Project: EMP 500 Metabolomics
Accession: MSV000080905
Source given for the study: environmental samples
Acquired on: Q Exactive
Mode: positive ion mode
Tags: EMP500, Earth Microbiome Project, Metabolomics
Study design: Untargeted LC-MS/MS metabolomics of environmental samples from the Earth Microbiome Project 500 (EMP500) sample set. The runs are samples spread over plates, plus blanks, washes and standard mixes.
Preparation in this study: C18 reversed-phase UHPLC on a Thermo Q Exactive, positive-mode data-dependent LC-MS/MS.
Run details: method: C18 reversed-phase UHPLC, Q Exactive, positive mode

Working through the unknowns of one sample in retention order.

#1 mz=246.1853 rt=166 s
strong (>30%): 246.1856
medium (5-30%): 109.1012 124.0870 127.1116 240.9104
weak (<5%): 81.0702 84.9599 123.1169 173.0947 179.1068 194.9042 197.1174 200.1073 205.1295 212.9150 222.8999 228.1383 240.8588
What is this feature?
Best ion formula, uncertain: C16H24NO+.

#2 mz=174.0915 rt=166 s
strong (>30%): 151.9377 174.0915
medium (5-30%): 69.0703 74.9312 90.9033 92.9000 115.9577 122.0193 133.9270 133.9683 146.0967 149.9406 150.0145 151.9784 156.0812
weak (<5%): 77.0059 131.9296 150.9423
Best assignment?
Losses from the precursor: H2O to 156.0812, CO to 146.0967. Small ions: 156.0812 C11H10N+, 146.0967 C10H12N+.

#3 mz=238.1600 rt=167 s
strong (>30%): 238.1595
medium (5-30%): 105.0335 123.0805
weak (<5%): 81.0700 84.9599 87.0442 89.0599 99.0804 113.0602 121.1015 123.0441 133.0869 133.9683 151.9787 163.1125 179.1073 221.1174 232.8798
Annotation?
Small ions: 89.0599 C4H9O2+, 81.0700 C6H9+.

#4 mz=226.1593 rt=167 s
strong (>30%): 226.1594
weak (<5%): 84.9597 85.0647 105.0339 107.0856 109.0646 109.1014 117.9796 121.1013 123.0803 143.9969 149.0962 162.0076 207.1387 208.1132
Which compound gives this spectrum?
Small ions: 121.1013 C9H13+, 107.0856 C8H11+.

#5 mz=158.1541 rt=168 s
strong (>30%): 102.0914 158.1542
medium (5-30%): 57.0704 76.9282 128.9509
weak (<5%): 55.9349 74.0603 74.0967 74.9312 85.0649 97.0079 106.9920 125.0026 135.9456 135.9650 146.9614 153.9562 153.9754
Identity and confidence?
C9H20NO+; most likely C9H19NO as [M+H]+. No structure assigned.
Peak assignments: m/z 158.1542 precursor | m/z 102.0914 C5H12NO+ (C4H8 lost) | m/z 85.0649 C5H9O+ (C4H11N lost) | m/z 74.0967 C4H12N+ (C5H8O lost) | m/z 74.0603 C3H8NO+ (C6H12 lost) | m/z 57.0704 C4H9+ (C5H11NO lost)
Candidates for C9H19NO [M+H]+, with the chance of each: 3-methyl-N-(2-methylpropyl)butanamide, CC(C)CNC(=O)CC(C)C 6% | N-(2-methylpropyl)pentanamide, CCCCC(=O)NCC(C)C 6% | N,N-dibutylformamide, CCCCN(C=O)CCCC 5% | none of these 83%

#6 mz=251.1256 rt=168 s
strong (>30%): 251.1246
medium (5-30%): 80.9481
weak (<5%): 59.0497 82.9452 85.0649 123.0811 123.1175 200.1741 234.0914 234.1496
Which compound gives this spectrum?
Best ion formula, uncertain: C12H20NaO4+. A better scan would help confirm this.

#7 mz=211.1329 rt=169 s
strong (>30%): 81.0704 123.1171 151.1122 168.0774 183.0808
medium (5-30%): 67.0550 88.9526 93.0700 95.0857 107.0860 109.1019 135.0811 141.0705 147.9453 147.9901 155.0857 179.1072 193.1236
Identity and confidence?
Composition C12H19O3+; not identified further.
Peak assignments: m/z 193.1236 C12H17O2+ (H2O lost) | m/z 179.1072 C11H15O2+ (CH4O lost) | m/z 168.0774 C9H12O3+• | m/z 151.1122 C10H15O+ (C2H4O2 lost) | m/z 141.0705 C11H9+ (CH10O3 lost) | m/z 135.0811 C9H11O+ (C3H8O2 lost) | m/z 123.1171 C9H15+ (C3H4O3 lost) | m/z 109.1019 C8H13+ (C4H6O3 lost) | m/z 107.0860 C8H11+ (C4H8O3 lost) | m/z 95.0857 C7H11+ (C5H8O3 lost) | m/z 93.0700 C7H9+ (C5H10O3 lost) | m/z 81.0704 C6H9+ (C6H10O3 lost) | m/z 67.0550 C5H7+ (C7H12O3 lost)
Candidates for C12H18O3 [M+H]+, with the chance of each: COC(=O)CC1(C)C2CCC1(C)C(=O)C2 20% | COC(=O)CC12CCC(CC1=O)C2(C)C 6% | (2,4-dimethyl-3-oxo-2-bicyclo[2.2.2]octanyl) acetate, CC(=O)OC1(C)C(=O)C2(C)CCC1CC2 4% | none of these 70%

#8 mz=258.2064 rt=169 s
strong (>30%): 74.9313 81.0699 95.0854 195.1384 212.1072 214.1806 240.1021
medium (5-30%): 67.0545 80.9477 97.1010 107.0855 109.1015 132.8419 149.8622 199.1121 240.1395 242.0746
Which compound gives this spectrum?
Composition C14H28NO3+; not identified further.
Peak assignments: m/z 214.1806 C12H24NO2+ (C2H4O lost) | m/z 195.1384 C12H19O2+ (C2H9NO lost) | m/z 109.1015 C8H13+ (C6H15NO3 lost) | m/z 107.0855 C8H11+ (C6H17NO3 lost) | m/z 97.1010 C7H13+ (C7H15NO3 lost) | m/z 95.0854 C7H11+ (C7H17NO3 lost) | m/z 81.0699 C6H9+ (C8H19NO3 lost) | m/z 67.0545 C5H7+ (C9H21NO3 lost)
Candidates for C14H27NO3 [M+H]+, with the chance of each: N-Lauroylglycine, CCCCCCCCCCCC(=O)NCC(=O)O 22% | none of these 78%

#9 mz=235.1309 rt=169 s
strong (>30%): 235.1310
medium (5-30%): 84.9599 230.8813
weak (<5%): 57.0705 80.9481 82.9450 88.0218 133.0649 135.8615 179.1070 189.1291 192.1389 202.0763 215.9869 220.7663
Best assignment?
Composition C12H20NaO3+; not identified further. This ion alone may not settle the call.

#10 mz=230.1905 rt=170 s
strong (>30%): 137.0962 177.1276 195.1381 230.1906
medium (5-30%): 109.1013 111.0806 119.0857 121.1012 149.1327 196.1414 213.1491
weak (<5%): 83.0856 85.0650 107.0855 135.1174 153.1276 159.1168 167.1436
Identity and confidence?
Best ion formula, uncertain: C16H24N+. This ion alone may not settle the call.

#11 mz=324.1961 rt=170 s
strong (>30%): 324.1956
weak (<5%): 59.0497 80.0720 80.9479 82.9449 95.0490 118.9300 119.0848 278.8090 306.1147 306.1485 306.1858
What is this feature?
Best ion formula, uncertain: C21H26NO2+.

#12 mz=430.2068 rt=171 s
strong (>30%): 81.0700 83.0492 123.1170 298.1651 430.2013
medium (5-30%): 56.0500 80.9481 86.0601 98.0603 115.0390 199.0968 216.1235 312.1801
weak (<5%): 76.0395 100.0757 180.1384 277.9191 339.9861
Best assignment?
Losses from the precursor: C5H8O4 to 298.1651. Small ions: 123.1170 C9H15+, 115.0390 C5H7O3+, 86.0601 C4H8NO+, 81.0700 C6H9+, 76.0395 C2H6NO2+, 56.0500 C3H6N+. Tentative formulas, best first: C20H32NO9+, score 0.49.

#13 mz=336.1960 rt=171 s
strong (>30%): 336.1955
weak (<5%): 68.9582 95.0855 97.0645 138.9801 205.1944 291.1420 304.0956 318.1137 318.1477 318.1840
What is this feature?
C22H26NO2+; most likely C22H25NO2 as [M+H]+. No structure assigned.

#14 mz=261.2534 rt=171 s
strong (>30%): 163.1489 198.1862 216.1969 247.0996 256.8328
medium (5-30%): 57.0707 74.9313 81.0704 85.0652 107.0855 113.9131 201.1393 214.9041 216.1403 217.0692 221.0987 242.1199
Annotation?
Losses from the precursor: C2H7N to 216.1969. Small ions: 57.0707 C4H9+. Tentative formulas, best first: C14H33N2O2+, score 0.13.

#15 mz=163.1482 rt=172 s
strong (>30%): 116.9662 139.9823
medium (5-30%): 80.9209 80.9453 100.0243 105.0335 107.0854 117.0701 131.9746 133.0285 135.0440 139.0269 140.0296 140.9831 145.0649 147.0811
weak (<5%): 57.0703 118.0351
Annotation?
Composition C12H19+; not identified further. A better scan would help confirm this. Much of the strong signal is not assigned to this ion.

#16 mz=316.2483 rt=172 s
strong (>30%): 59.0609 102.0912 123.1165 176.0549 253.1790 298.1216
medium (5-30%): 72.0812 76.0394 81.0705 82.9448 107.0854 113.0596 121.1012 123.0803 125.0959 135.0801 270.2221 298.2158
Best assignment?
Best ion formula, uncertain: C17H34NO4+.
Peak assignments: m/z 253.1790 C15H25O3+ (C2H9NO lost) | m/z 135.0801 C9H11O+ (C8H23NO3 lost) | m/z 125.0959 C8H13O+ (C9H21NO3 lost) | m/z 123.1165 C9H15+ (C8H19NO4 lost) | m/z 123.0803 C8H11O+ (C9H23NO3 lost) | m/z 121.1012 C9H13+ (C8H21NO4 lost) | m/z 113.0596 C6H9O2+ | m/z 107.0854 C8H11+ | m/z 81.0705 C6H9+

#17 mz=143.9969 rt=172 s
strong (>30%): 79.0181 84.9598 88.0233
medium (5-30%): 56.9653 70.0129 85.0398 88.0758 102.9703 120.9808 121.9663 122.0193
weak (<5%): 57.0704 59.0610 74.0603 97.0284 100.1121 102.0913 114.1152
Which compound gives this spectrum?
Small ions: 79.0181 C5H3O+.

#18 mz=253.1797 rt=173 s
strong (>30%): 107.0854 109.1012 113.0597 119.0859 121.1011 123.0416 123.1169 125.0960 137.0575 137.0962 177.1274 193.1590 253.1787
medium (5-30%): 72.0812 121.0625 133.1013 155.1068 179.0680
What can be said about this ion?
C15H25O3+; most likely C15H24O3 as [M+H]+. No structure assigned.
Peak assignments: m/z 253.1787 precursor | m/z 193.1590 C13H21O+ (C2H4O2 lost) | m/z 177.1274 C12H17O+ (C3H8O2 lost) | m/z 155.1068 C9H15O2+ (C6H10O lost) | m/z 137.0962 C9H13O+ (C6H12O2 lost) | m/z 133.1013 C10H13+ (C5H12O3 lost) | m/z 125.0960 C8H13O+ (C7H12O2 lost) | m/z 123.1169 C9H15+ (C6H10O3 lost) | m/z 121.1011 C9H13+ (C6H12O3 lost) | m/z 119.0859 C9H11+ (C6H14O3 lost) | m/z 113.0597 C6H9O2+ (C9H16O lost) | m/z 109.1012 C8H13+ (C7H12O3 lost) | m/z 107.0854 C8H11+ (C7H14O3 lost)

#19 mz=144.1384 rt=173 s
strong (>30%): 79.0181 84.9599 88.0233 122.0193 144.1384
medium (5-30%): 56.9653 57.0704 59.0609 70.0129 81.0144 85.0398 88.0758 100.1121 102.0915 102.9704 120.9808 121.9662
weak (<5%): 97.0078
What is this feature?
C8H18NO+; most likely C8H17NO as [M+H]+. No structure assigned. Much of the strong signal is not assigned to this ion.

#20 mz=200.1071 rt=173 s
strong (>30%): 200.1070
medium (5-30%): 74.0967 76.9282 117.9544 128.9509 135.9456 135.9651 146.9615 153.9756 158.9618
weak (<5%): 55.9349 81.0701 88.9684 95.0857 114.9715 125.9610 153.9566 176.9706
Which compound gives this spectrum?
Best ion formula, uncertain: C13H14NO+. This spectrum alone may not be enough to confirm it.

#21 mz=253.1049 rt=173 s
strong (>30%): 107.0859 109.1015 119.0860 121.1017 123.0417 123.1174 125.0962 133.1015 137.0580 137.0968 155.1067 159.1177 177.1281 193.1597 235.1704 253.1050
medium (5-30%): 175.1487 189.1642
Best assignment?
C11H18NaO5+; most likely C11H18O5 as [M+Na]+. No structure assigned.
Peak assignments: m/z 253.1050 precursor | m/z 155.1067 C9H15O2+ (C2H3NaO3 lost) | m/z 137.0968 C9H13O+ (C2H5NaO4 lost) | m/z 137.0580 C6H10NaO2+ (C5H8O3 lost) | m/z 133.1015 C10H13+ (CH5NaO5 lost) | m/z 125.0962 C8H13O+ (C3H5NaO4 lost) | m/z 123.1174 C9H15+ (C2H3NaO5 lost) | m/z 123.0417 C5H8NaO2+ (C6H10O3 lost) | m/z 121.1017 C9H13+ (C2H5NaO5 lost) | m/z 119.0860 C9H11+ (C2H7NaO5 lost) | m/z 109.1015 C8H13+ (C3H5NaO5 lost) | m/z 107.0859 C8H11+ (C3H7NaO5 lost)

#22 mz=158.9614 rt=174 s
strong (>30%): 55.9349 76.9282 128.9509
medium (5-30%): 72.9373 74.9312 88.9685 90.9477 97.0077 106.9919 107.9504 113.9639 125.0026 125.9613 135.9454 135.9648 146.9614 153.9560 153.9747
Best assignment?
Reads as inorganic or metal-containing ion.

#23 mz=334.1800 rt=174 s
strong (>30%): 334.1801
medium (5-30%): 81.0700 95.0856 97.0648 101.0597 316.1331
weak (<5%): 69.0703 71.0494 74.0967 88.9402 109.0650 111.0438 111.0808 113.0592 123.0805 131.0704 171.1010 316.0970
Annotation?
Tentative formulas, best first: C22H24NO2+, score 0.72. Top candidate: [M+H]+ of C22H23NO2. Assuming C22H24NO2+: peaks explained: 123.0805 C8H11O+, 113.0592 C6H9O2+, 111.0808 C7H11O+, 111.0438 C6H7O2+, 109.0650 C7H9O+, 101.0597 C5H9O2+, 97.0648 C6H9O+, 95.0856 C7H11+, 81.0700 C6H9+, 74.0967 C4H12N+, 71.0494 C4H7O+, 69.0703 C5H9+.

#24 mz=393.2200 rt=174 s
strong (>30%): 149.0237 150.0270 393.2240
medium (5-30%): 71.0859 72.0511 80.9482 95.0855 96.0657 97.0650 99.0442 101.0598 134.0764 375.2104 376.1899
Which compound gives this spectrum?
Losses from the precursor: H2O to 375.2104. Small ions: 95.0855 C7H11+, 71.0859 C5H11+.

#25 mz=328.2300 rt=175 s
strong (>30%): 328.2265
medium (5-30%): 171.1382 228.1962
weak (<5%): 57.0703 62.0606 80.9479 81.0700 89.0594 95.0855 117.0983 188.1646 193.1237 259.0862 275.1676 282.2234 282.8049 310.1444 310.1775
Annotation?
Losses from the precursor: CH2O2 to 282.2234. Small ions: 95.0855 C7H11+, 89.0594 C4H9O2+, 81.0700 C6H9+, 62.0606 C2H8NO+, 57.0703 C4H9+. Tentative formulas, best first: C18H34NO2S+, score 0.22.
